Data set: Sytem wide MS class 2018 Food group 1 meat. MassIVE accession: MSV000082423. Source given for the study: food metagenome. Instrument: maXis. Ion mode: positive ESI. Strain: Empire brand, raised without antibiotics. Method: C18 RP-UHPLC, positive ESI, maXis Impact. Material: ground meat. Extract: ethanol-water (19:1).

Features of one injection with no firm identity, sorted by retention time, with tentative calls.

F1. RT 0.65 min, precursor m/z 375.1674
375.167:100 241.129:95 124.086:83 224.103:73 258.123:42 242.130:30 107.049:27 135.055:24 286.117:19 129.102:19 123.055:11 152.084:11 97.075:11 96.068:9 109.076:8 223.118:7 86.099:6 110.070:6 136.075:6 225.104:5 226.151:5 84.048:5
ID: Tentative formulas, best first: C18H23N4O5+ 0.21. Fragments with one fitting formula: 124.086 C6H10N3+, 109.076 C6H9N2+, 107.049 C7H7O+.

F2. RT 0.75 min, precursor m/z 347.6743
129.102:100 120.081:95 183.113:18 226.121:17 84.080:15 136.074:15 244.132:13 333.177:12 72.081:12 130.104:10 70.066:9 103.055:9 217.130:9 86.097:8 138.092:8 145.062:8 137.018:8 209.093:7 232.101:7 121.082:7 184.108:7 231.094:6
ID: Fragments with one fitting formula: 138.092 C8H12NO+, 129.102 C6H13N2O+, 120.081 C8H10N+, 86.097 C5H12N+, 84.080 C5H10N+, 72.081 C4H10N+, 70.066 C4H8N+. Possible markers: 120.081 (phenylalanine immonium).

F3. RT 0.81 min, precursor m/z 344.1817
231.096:100[C9H15N2O5+] 116.071:43[C5H10NO2+] 129.101:32[C6H13N2O+] 86.098:24 70.065:23[C4H8N+] 196.060:22[C9H10NO4+] 120.080:21[C8H10N+] 171.077:20[C7H11N2O3+] 182.130:17 189.084:12 84.081:12[C5H10N+] 183.111:11 213.088:11[C9H13N2O4+] 201.122:10[C9H17N2O3+] 102.054:10[C4H8NO2+] 136.072:10[C3H10N3O3+] 126.056:9 184.108:8[C8H14N3O2+] 232.099:8 256.178:8 72.081:7[C4H10N+] 84.045:7[C4H6NO+]
ID: Likely formula C15H25N3O6 ([M+H]+, ion C15H26N3O6+).
Chance of each structure for C15H25N3O6 [M+H]+: Leu-Asp-Pro, CC(C)CC(N)C(=O)NC(CC(=O)O)C(=O)N1CCCC1C(=O)O 0.18; Ile-Asp-Pro, CCC(C)C(N)C(=O)NC(CC(=O)O)C(=O)N1CCCC1C(=O)O 0.15; Ile-Pro-Asp, CCC(C)C(N)C(=O)N1CCCC1C(=O)NC(CC(=O)O)C(=O)O 0.13; Asp-Leu-Pro, CC(C)CC(NC(=O)C(N)CC(=O)O)C(=O)N1CCCC1C(=O)O 0.04; Asp-Ile-Pro, CCC(C)C(NC(=O)C(N)CC(=O)O)C(=O)N1CCCC1C(=O)O 0.04; something else 0.46

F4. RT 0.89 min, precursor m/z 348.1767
189.087:100[C7H13N2O4+] 126.054:60 171.076:38[C7H11N2O3+] 154.049:34[C7H8NO3+] 102.054:32[C4H8NO2+] 132.101:25 243.134:23[C11H19N2O4+] 144.066:21[C6H10NO3+] 197.127:21 217.083:16[C8H13N2O5+] 120.081:13[C8H10N+] 190.091:11 84.045:11[C4H6NO+] 86.096:11[C5H12N+] 129.066:9[C5H9N2O2+] 172.063:9 173.130:7 153.067:6 98.059:6[C5H8NO+] 143.084:5[C11H11+] 241.127:5[C9H21O7+] 175.120:5
ID: [M+H]+ of C14H25N3O7; a weak lead is Ser-Glu-Ile, CCC(C)C(NC(=O)C(CCC(=O)O)NC(=O)C(N)CO)C(=O)O or something close to it.
Chance of each structure for C14H25N3O7 [M+H]+: Ser-Glu-Leu, CC(C)CC(NC(=O)C(CCC(=O)O)NC(=O)C(N)CO)C(=O)O 0.12; Ser-Glu-Ile, CCC(C)C(NC(=O)C(CCC(=O)O)NC(=O)C(N)CO)C(=O)O 0.10; something else 0.78

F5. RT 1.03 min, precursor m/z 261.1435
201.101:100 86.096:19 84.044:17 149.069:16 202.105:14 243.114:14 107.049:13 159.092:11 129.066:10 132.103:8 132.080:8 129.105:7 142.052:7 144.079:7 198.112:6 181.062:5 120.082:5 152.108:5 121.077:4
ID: Best ion formula, uncertain: C11H21N2O5+. This spectrum alone may not be enough to confirm it.

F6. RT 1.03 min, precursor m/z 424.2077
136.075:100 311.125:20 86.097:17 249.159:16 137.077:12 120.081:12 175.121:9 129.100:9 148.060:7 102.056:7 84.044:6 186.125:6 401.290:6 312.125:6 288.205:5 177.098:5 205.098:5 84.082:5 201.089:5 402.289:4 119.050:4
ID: Fragments with one fitting formula: 120.081 C8H10N+, 102.056 C4H8NO2+, 86.097 C5H12N+, 84.044 C4H6NO+. Possible markers: 86.097 (leucine or isoleucine immonium).

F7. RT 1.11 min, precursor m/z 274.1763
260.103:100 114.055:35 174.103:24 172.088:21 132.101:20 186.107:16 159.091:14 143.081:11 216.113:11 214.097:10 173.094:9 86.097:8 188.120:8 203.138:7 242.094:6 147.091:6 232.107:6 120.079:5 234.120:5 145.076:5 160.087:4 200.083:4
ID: Best ion formula, uncertain: C12H24N3O4+. A better scan would help confirm this.

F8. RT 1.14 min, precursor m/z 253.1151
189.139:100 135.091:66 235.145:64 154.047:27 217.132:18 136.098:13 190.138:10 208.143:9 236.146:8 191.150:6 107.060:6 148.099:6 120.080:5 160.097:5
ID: Fragments with one fitting formula: 160.097 C7H14NO3+, 136.098 C5H14NO3+.
